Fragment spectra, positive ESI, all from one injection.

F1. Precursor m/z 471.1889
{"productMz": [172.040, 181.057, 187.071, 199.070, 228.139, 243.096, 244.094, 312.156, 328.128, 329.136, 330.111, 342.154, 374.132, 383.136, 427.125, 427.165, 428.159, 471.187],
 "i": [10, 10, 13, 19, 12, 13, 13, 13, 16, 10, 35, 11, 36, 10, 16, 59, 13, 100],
 "annotation": ["", "", "", "", "", "", "", "", "", "", "", "", "", "", "C15H24N4NaO7S+", "", "", "C18H32N4NaO7S+ precursor"]}
Which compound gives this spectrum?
The ion is C18H32N4NaO7S+. Likely class: Carboxylic acids and derivatives. This ion alone may not settle the call. tR 2.0 min.

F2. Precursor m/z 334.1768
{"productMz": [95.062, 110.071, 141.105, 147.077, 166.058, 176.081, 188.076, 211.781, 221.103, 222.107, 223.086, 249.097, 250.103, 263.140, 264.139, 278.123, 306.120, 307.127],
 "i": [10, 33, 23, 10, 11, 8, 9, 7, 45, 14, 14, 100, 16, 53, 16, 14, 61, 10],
 "annotation": ["", "C5H8N3+", "", "C5H11N2O3+", "", "C9H10N3O+", "", "", "", "", "C14H11N2O+", "", "", "C14H19N2O3+", "", "", "", ""]}
What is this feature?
[M+H]+ of C17H23N3O4; a weak lead is Ala-Pro-Phe, CC(N)C(=O)N1CCCC1C(=O)NC(Cc1ccccc1)C(=O)O or something close to it. tR 2.7 min.
Ranked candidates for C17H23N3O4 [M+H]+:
  0.60 Ala-Pro-Phe, CC(N)C(=O)N1CCCC1C(=O)NC(Cc1ccccc1)C(=O)O
  0.40 other

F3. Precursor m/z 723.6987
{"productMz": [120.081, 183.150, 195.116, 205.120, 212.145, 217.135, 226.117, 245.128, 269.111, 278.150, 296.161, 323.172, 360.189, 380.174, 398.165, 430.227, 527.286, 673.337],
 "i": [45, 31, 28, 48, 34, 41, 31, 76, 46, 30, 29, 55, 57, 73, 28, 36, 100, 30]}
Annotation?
By mass alone: 120.081 C8H10N+. Possible markers: 120.081 (phenylalanine immonium). tR 4.4 min.

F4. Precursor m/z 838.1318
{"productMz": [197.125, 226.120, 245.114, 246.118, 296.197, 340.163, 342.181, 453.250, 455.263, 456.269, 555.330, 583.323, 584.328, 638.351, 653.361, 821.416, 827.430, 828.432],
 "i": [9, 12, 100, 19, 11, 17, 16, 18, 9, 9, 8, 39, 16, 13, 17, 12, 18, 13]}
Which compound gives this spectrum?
No confident match or formula. tR 5.7 min.

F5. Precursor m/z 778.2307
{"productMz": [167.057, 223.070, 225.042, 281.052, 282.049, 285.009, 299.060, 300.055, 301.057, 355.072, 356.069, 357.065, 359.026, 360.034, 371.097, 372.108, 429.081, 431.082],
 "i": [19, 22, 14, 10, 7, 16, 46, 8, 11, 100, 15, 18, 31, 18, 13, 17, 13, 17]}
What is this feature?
Likely siloxane background ion. tR 6.8 min.

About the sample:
Source: Staphylococcus aureus
Instrument: impact
Study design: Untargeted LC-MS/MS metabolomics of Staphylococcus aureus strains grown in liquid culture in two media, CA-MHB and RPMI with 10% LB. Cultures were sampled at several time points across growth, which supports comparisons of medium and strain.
Strain: TCH1516
Time: 3.5 h
Method: positive polarity, MS2
Medium: RPMI + 10% LB
Data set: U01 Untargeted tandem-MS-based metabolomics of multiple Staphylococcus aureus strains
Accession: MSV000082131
